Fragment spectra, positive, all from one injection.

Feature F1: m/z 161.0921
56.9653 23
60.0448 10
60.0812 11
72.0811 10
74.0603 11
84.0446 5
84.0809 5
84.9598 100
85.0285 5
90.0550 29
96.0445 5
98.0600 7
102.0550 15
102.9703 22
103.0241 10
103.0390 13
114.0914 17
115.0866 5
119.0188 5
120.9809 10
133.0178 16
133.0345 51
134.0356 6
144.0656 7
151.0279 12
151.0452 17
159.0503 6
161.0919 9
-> Ion C6H13N2O3+, likely [M+H]+ of C6H12N2O3; structure open. Much of the strong signal is not assigned to this ion. Retention 19 s.

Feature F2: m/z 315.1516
110.0713 4
143.0314 5 C4H8NaO4+
149.0599 8 C9H9O2+
153.0999 25 C6H14N2NaO+
195.1105 100 C8H16N2NaO2+
196.1142 4
279.1313 7
315.1520 50 precursor
-> Tentative composition C12H24N2NaO6+. Estimated probability 0.79. Retention 19 s.

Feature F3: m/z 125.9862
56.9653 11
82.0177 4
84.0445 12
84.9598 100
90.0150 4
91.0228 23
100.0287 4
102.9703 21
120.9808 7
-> Likely calcium adduct ion: CaC3H4NO2+. Estimated probability 0.65. Retention 20 s.

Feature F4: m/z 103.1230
56.9652 11
69.0702 6
82.0177 4
83.0341 6
86.0964 100 C5H12N+
91.0228 12
-> [M+H]+ of C5H14N2, probably Cadaverine, NCCCCCN. A better scan would help confirm this. Estimated probability 0.85. Retention 21 s.
Candidates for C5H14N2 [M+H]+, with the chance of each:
- 85% Cadaverine, NCCCCCN
- 15% none of these

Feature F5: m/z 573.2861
72.0810 4 C4H10N+
75.0444 16 C3H7O2+
81.0337 18 C5H5O+
84.0809 100 C5H10N+
85.0286 6 C4H5O2+
86.0966 45 C5H12N+
97.0285 4 C5H5O2+
103.1229 10 C5H15N2+
111.0441 9 C6H7O2+
126.0549 4 C6H8NO2+
127.0391 9 C6H7O3+
138.0552 8 C7H8NO2+
164.1071 63 C10H14NO+
181.1336 86 C10H17N2O+
194.1176 18 C11H16NO2+
204.0868 6 C8H14NO5+
211.1446 6 C11H19N2O2+
212.1281 9 C11H18NO3+
229.1547 6 C11H21N2O3+
248.1128 3
261.0279 11 C12H7NO6+•
279.0381 17 C12H9NO7+•
321.0494 6
374.1820 6
391.2083 11 C17H31N2O8+
409.2187 5 C17H33N2O9+
555.2762 6 C23H43N2O13+
573.2881 12 precursor
-> Tentative composition C23H45N2O14+. Estimated probability 0.54. Retention 21 s.

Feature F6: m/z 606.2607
57.0340 6 C3H5O+
61.0290 12 C2H5O2+
72.0811 68 C4H10N+
73.0287 8 C3H5O2+
75.0443 49 C3H7O2+
83.0492 8 C5H7O+
85.0285 70 C4H5O2+
91.0390 41 C3H7O3+
97.0285 31 C5H5O2+
101.0598 3
103.1230 6
111.0439 7 C6H7O2+
118.0863 94 C5H12NO2+
126.0549 3
127.0390 47 C6H7O3+
129.0546 11 C6H9O3+
138.0551 15 C7H8NO2+
145.0496 81 C6H9O4+
147.0652 10 C6H11O4+
163.0602 100 C6H11O5+
182.0813 3
204.0863 8 C8H14NO5+
262.1276 3
264.1440 4
273.0963 6 C12H17O7+
325.1120 14 C12H21O10+
-> Tentative composition C23H44NO17+. Estimated probability 0.50. Retention 21 s.

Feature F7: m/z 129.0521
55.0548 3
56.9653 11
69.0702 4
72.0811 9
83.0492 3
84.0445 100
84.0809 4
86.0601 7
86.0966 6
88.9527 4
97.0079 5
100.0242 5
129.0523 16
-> Tentative composition C4H10NaO3+. The call may need more than this one scan. Much of the strong signal is not assigned to this ion. Retention 22 s.

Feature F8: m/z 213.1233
70.0654 100 C4H8N+
116.0706 30 C5H10NO2+
213.1235 44 precursor
-> [M+H]+ of C10H16N2O3; probably Pro-Pro, O=C(O)C1CCCN1C(=O)C1CCCN1 or a near isomer. Estimated probability 0.74. Retention 22 s.
Candidates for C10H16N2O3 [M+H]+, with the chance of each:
- 74% Pro-Pro, O=C(O)C1CCCN1C(=O)C1CCCN1
- 26% none of these

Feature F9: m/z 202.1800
60.0448 1
62.0605 16 C2H8NO+
70.0653 2 C4H8N+
72.0447 2 C3H6NO+
72.0811 3 C4H10N+
81.0699 2
84.0809 3 C5H10N+
84.9596 1
85.0647 2 C5H9O+
86.0965 6 C5H12N+
100.0756 3 C5H10NO+
102.0913 46 C5H12NO+
114.0914 11 C6H12NO+
115.0948 1
116.0706 5 C5H10NO2+
123.1168 2 C9H15+
128.1070 4 C7H14NO+
139.0868 2
142.1228 4 C8H16NO+
146.1177 2
174.9915 5
193.0018 4
202.1801 100 precursor
-> Tentatively 4-Hydroxy-1-(2-hydroxyethyl)-2,2,6,6-tetramethylpiperidine, CC1(C)CC(O)CC(C)(C)N1CCO (C11H23NO2, [M+H]+). Estimated probability 0.50. Retention 22 s.
Candidates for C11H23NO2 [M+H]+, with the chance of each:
- 50% 4-Hydroxy-1-(2-hydroxyethyl)-2,2,6,6-tetramethylpiperidine, CC1(C)CC(O)CC(C)(C)N1CCO
- 6% 1-(2-hydroxyethyl)-2,2,5,5-tetramethylpiperidin-4-ol, CC1(C)CN(CCO)C(C)(C)CC1O
- 44% none of these

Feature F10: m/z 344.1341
85.0285 11 C4H5O2+
89.0598 6 C4H9O2+
96.0444 12 C5H6NO+
97.0284 6 C5H5O2+
99.0441 5 C5H7O2+
107.0491 15 C7H7O+
119.0492 8 C8H7O+
123.0441 14 C7H7O2+
127.0390 7 C6H7O3+
136.0758 32 C8H10NO+
138.0549 7 C7H8NO2+
144.0656 7 C6H10NO3+
147.0441 11 C9H7O2+
148.0757 32 C9H10NO+
160.0759 5 C10H10NO+
165.0547 38 C9H9O3+
182.0812 29 C9H12NO3+
184.0607 10 C8H10NO4+
194.0813 17 C10H12NO3+
214.0863 9 C13H12NO2+
260.0916 46 C14H14NO4+
262.1072 4 C14H16NO4+
280.1176 47 C14H18NO5+
298.1280 6 C14H20NO6+
308.1123 67 C15H18NO6+
309.1157 6
326.1233 100 C15H20NO7+
327.1265 9
-> [M+H]+ of C15H21NO8; probably N-Fructosyl tyrosine, O=C(O)C(Cc1ccc(O)cc1)NCC1(O)OC(CO)C(O)C1O or a near isomer. Estimated probability 0.81. Retention 23 s.
Candidates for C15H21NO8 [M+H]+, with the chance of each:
- 18% N-(1-deoxy-fructopyranos-1-yl)-tyrosine betaine, O=C(O)C(Cc1ccc(O)cc1)NCC1(O)OCC(O)C(O)C1O
- 17% N-Fructosyl tyrosine, O=C(O)C(Cc1ccc(O)cc1)NCC1(O)OC(CO)C(O)C1O
- 3% O=C(O)C(Cc1ccc(O)cc1)NCC(=O)C(O)C(O)C(O)CO
- 62% none of these

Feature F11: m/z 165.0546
59.0496 6
87.0441 45
89.0597 30
91.0542 5 C7H7+
95.0491 24 C6H7O+
103.0390 100
107.0703 5
119.0492 37 C8H7O+
119.0702 9
123.0441 99 C7H7O2+
124.0474 4
147.0440 19 C9H7O2+
165.0547 4 precursor
-> The ion is C9H9O3+. Estimated probability 1.00. Retention 24 s.

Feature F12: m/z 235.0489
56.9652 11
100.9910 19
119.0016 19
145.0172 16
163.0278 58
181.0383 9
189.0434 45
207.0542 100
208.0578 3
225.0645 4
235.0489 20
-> Reads as metal adduct ion. Estimated probability 0.90. Retention 25 s.

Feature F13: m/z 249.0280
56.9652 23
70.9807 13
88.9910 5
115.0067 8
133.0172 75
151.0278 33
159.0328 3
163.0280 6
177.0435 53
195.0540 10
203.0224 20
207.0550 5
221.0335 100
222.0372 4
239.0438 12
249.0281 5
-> Likely calcium adduct ion: CaC7H13O7+. Estimated probability 0.90. Retention 25 s.

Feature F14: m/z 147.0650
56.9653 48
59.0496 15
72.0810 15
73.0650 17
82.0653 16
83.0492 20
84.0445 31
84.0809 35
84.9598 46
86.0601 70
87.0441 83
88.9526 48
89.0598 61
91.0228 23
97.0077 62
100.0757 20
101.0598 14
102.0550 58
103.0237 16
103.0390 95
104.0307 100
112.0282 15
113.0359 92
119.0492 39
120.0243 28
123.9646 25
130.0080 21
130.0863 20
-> Mass differences fit H2O + NH3 to 112.0282, C2H4O2 to 87.0441, CH2O2 + H2O to 83.0492, C2H2O3 to 73.0650. By mass alone: 103.0390 C4H7O3+, 102.0550 C4H8NO2+, 101.0598 C5H9O2+, 89.0598 C4H9O2+, 87.0441 C4H7O2+, 86.0601 C4H8NO+, 84.0809 C5H10N+, 84.0445 C4H6NO+, 83.0492 C5H7O+, 82.0653 C5H8N+, 73.0650 C4H9O+, 59.0496 C3H7O+. Possible markers: 89.0598 (polyethylene glycol unit), 84.0809 (lysine or pipecolate immonium), 84.0445 (glutamate or glutamine fragment). Formula: undetermined. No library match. Retention 25 s.

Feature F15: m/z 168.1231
84.9598 19
89.0598 100 C4H9O2+ from *CCOCCO
107.0703 5 C4H11O3+ from *OCCOCCO
133.0860 10
151.0966 40 C6H15O4+
-> [M+NH4]+ of C6H14O4, probably Triethylene glycol, OCCOCCOCCO. Estimated probability 0.81. Retention 26 s.
Candidates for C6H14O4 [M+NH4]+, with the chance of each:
- 81% Triethylene glycol, OCCOCCOCCO
- 19% none of these

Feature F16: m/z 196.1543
56.9653 41
71.0495 39 C4H7O+
72.0812 12 C4H10N+
83.0605 11
84.0810 12 C5H10N+
84.9598 23
86.0965 24 C5H12N+
89.0598 97 C4H9O2+
103.0390 100 C4H7O3+
113.0357 9
114.0915 35 C6H12NO+
119.0015 10
121.0495 38
133.0172 11
133.0762 12
133.0861 12
138.0550 13
151.0274 11
151.0968 14 C6H15O4+
155.0119 11
163.0278 22
172.9523 11
173.0228 13
174.9848 23
177.0433 11
181.9737 10
189.0434 11
193.0650 22
-> Tentative composition C8H22NO4+. Estimated probability 0.58. Retention 26 s.

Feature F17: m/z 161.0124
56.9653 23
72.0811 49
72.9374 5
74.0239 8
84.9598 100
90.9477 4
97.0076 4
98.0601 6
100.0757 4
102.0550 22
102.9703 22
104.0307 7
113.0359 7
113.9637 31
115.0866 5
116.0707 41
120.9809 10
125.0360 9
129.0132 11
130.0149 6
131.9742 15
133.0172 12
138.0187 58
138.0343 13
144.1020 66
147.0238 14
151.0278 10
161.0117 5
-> Mass differences fit CO to 133.0172. By mass alone: 74.0239 C2H4NO2+. Formula: undetermined. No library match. Retention 27 s.

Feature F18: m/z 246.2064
58.0656 6 C3H8N+
72.0811 44 C4H10N+
73.0287 7 C3H5O2+
84.0445 14 C4H6NO+
84.0809 28 C5H10N+
84.9599 5
86.0965 9 C5H12N+
102.0914 19 C5H12NO+
106.0863 17 C4H12NO2+
112.1122 13 C7H14N+
118.0862 21 C5H12NO2+
129.1023 15
129.1387 7
130.0862 7 C6H12NO2+
146.1176 36 C7H16NO2+
146.1652 7
147.1124 7
154.0864 6
157.1337 6
158.0813 6
161.0127 6
172.0968 10
184.0967 7
189.0070 7
200.1283 6
229.0685 17
229.1548 29
246.2064 100 precursor
-> Tentative composition C13H28NO3+. Estimated probability 0.81. Retention 27 s.

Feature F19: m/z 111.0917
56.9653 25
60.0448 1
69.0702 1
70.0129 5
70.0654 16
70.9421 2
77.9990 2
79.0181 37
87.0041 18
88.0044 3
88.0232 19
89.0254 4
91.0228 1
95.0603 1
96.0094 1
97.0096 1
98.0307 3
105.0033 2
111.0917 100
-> Tentative composition C6H11N2+. Retention 28 s.

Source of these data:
Organism or sample type: Homo sapiens
Mass spectrometer: Q Exactive
Study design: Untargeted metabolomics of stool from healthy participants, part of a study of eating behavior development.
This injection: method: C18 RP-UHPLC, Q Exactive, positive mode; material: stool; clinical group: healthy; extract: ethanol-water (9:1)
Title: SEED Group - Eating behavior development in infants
Keywords: Metabolomics
